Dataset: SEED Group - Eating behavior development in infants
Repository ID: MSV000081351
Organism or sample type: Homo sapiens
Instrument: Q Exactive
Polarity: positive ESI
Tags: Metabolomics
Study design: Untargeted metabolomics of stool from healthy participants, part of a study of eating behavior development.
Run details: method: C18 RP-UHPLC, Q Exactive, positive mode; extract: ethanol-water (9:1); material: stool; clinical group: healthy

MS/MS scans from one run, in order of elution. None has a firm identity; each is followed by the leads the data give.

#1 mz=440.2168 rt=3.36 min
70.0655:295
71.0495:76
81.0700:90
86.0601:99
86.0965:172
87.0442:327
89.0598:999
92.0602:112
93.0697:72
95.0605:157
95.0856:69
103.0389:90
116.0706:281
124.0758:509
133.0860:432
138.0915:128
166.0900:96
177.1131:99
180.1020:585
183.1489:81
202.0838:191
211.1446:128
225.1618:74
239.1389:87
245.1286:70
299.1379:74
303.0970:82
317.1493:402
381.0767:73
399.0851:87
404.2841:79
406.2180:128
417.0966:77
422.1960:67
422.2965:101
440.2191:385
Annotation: Small ions: 138.0915 C8H12NO+, 124.0758 C7H10NO+, 116.0706 C5H10NO2+, 95.0605 C5H7N2+, 89.0598 C4H9O2+, 87.0442 C4H7O2+, 86.0965 C5H12N+, 70.0655 C4H8N+. Often a marker: 89.0598 (polyethylene glycol unit), 86.0965 (leucine or isoleucine immonium), 70.0655 (proline immonium); isomers are possible.

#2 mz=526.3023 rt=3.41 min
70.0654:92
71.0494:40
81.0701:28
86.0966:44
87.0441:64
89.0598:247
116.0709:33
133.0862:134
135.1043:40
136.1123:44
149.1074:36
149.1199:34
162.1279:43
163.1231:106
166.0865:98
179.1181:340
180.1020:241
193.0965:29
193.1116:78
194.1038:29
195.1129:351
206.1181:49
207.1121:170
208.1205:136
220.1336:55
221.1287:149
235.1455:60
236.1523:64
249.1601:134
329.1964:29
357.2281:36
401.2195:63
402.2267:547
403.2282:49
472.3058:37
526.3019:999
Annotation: Small ions: 163.1231 C10H15N2+, 162.1279 C11H16N+, 136.1123 C9H14N+, 89.0598 C4H9O2+, 87.0441 C4H7O2+, 86.0966 C5H12N+, 71.0494 C4H7O+, 70.0654 C4H8N+. Often a marker: 89.0598 (polyethylene glycol unit), 70.0654 (proline immonium); isomers are possible.

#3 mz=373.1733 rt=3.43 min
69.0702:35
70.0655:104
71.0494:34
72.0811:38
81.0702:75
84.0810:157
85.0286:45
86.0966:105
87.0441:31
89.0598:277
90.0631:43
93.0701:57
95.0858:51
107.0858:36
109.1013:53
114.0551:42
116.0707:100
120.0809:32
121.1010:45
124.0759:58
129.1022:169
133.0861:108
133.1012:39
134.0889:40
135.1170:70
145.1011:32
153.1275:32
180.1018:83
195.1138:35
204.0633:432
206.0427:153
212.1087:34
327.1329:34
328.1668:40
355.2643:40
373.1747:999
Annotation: Ranked ion formulas (unconfirmed): C18H26N2NaO5+ (score 0.08, explains 97%). Small ions: 135.1170 C10H15+, 129.1022 C6H13N2O+, 116.0707 C5H10NO2+, 89.0598 C4H9O2+, 86.0966 C5H12N+, 84.0810 C5H10N+, 81.0702 C6H9+, 70.0655 C4H8N+. Often a marker: 89.0598 (polyethylene glycol unit), 86.0966 (leucine or isoleucine immonium), 84.0810 (lysine or pipecolate immonium); isomers are possible.

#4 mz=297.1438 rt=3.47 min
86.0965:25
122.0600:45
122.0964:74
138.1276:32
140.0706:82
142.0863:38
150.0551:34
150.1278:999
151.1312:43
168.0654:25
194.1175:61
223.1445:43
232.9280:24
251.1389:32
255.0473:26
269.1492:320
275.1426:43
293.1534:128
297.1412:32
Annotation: Ranked ion formulas (unconfirmed): C14H21N2O5+ (score 0.76, explains 79%). Top candidate: [M+H]+ of C14H20N2O5. Mass differences fit CO to 269.1492. Small ions: 150.1278 C10H16N+, 140.0706 C7H10NO2+, 122.0964 C8H12N+.

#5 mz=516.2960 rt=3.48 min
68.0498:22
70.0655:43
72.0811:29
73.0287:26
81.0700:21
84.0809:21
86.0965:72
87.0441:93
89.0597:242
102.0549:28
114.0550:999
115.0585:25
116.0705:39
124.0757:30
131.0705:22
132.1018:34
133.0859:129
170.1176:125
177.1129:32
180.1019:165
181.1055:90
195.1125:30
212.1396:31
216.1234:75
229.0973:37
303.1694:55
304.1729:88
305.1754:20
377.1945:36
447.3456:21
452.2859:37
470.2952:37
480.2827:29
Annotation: Best ion formula, uncertain: C29H42NO7+.
Ranked candidates for C29H41NO7 [M+H]+: Candoxatril, COCCOCC(CC1(C(=O)NC2CCC(C(=O)O)CC2)CCCC1)C(=O)Oc1ccc2c(c1)CCC2 (0.30); none of these (0.70)

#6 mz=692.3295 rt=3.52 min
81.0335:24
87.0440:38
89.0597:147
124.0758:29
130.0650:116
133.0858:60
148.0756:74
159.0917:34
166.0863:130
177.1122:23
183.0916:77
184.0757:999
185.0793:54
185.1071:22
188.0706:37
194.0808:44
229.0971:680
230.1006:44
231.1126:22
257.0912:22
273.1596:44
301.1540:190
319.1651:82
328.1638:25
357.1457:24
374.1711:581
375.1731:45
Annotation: Small ions: 130.0650 C9H8N+, 89.0597 C4H9O2+.

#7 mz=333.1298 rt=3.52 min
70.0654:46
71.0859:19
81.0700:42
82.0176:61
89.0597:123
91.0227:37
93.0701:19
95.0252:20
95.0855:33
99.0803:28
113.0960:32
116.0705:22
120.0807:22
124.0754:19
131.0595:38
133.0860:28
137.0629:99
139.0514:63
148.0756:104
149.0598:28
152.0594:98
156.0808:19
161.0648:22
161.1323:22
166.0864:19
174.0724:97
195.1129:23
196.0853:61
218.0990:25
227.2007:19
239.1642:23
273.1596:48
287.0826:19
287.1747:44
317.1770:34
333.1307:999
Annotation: Small ions: 161.1323 C12H17+, 116.0705 C5H10NO2+, 113.0960 C7H13O+, 99.0803 C6H11O+, 95.0855 C7H11+, 89.0597 C4H9O2+, 81.0700 C6H9+, 70.0654 C4H8N+. Often a marker: 89.0597 (polyethylene glycol unit), 70.0654 (proline immonium); isomers are possible.

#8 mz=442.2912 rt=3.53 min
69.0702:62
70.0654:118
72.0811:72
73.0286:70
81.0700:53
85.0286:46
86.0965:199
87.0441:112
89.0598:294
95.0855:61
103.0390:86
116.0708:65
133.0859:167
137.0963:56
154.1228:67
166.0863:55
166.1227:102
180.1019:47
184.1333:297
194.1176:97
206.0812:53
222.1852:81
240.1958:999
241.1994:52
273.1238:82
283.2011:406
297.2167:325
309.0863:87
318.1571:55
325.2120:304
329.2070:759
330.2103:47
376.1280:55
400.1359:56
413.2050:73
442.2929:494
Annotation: Best ion formula, uncertain: C22H40N3O6+. Likely class: Peptidomimetics.
Ranked candidates for C22H36N2O6 [M+NH4]+: COC1C(OC(=O)NC(C(N)=O)C(C)C)CCC2(CO2)C1C1(C)OC1CC=C(C)C (0.25); none of these (0.75)

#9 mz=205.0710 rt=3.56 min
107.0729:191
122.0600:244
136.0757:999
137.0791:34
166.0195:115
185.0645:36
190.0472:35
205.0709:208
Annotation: Small ions: 136.0757 C8H10NO+, 122.0600 C7H8NO+. Often a marker: 136.0757 (tyrosine immonium); isomers are possible.

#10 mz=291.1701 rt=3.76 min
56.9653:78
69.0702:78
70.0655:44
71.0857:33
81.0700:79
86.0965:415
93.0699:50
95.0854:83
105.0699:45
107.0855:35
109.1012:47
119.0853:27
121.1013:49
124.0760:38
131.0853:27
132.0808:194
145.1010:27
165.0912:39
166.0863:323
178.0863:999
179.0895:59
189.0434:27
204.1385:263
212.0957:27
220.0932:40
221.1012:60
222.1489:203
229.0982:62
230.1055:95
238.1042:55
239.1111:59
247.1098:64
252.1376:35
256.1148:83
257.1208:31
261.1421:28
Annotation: Ion C16H23N2O3+, likely [M+H]+ of C16H22N2O3; structure open.

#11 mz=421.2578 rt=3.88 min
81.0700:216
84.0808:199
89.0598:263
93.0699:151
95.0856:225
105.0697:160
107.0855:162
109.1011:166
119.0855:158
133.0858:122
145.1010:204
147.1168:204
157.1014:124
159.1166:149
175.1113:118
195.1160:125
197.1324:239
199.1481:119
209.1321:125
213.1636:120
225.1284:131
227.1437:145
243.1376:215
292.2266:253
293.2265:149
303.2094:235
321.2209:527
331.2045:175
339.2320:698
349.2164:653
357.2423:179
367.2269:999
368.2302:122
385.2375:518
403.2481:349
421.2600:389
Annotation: Mass differences fit H2O to 403.2481, 2 H2O to 385.2375, 3 H2O to 367.2269, CH2O2 + H2O to 357.2423. Small ions: 147.1168 C11H15+, 145.1010 C11H13+, 109.1011 C8H13+, 107.0855 C8H11+, 95.0856 C7H11+, 89.0598 C4H9O2+, 84.0808 C5H10N+, 81.0700 C6H9+. Often a marker: 89.0598 (polyethylene glycol unit), 84.0808 (lysine or pipecolate immonium); isomers are possible.

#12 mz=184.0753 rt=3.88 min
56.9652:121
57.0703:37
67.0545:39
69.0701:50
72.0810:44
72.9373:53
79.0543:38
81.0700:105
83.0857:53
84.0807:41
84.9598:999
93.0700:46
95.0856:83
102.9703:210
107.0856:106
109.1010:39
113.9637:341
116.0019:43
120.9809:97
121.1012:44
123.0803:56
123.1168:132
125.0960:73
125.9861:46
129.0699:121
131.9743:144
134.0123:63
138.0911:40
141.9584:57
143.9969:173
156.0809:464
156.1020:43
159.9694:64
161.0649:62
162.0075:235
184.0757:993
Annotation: Best ion formula, uncertain: C12H10NO+. May be an in-source fragment.

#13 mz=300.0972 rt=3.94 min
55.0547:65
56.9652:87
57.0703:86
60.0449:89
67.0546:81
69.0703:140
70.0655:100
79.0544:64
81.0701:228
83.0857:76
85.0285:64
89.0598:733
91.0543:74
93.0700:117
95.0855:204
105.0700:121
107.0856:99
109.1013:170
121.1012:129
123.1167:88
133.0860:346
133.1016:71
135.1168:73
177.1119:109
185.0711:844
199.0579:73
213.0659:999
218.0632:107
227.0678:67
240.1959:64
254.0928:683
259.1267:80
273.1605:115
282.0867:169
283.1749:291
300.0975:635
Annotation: Ranked ion formulas (unconfirmed): C15H14N3O4+ (score 0.82, explains 84%). Top candidate: [M+H]+ of C15H13N3O4. Mass differences fit H2O to 282.0867, CH2O2 to 254.0928. Small ions: 121.1012 C9H13+, 109.1013 C8H13+, 105.0700 C8H9+, 95.0855 C7H11+, 93.0700 C7H9+, 89.0598 C4H9O2+, 81.0701 C6H9+, 69.0703 C5H9+. Often a marker: 89.0598 (polyethylene glycol unit); isomers are possible.

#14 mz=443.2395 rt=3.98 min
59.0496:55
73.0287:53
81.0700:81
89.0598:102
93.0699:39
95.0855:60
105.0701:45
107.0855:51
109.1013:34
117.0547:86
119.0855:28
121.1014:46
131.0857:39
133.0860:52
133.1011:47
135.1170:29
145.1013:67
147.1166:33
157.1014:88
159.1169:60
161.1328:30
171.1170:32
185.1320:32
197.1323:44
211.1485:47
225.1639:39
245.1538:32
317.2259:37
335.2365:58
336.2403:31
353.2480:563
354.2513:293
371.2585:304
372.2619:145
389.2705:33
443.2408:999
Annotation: Best ion formula, uncertain: C24H36NaO6+.

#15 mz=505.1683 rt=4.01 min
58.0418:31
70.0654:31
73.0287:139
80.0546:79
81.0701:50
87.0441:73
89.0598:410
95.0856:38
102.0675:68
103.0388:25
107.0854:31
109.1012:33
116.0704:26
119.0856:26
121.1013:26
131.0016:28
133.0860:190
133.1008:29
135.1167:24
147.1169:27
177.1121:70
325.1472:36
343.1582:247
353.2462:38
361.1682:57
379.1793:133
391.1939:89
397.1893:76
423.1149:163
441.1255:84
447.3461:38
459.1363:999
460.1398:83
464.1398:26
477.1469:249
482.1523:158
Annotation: Small ions: 89.0598 C4H9O2+, 87.0441 C4H7O2+, 73.0287 C3H5O2+. Often a marker: 89.0598 (polyethylene glycol unit); isomers are possible.

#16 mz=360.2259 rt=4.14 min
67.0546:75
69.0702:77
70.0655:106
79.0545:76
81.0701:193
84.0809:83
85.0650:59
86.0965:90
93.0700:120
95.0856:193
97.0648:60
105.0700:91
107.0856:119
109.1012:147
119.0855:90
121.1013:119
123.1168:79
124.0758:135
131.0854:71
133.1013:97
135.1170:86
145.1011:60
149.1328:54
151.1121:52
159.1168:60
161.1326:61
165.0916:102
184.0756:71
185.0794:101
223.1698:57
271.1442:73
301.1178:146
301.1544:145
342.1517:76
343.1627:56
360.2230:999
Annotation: Small ions: 124.0758 C7H10NO+, 121.1013 C9H13+, 109.1012 C8H13+, 107.0856 C8H11+, 95.0856 C7H11+, 93.0700 C7H9+, 81.0701 C6H9+, 70.0655 C4H8N+. Often a marker: 70.0655 (proline immonium); isomers are possible.
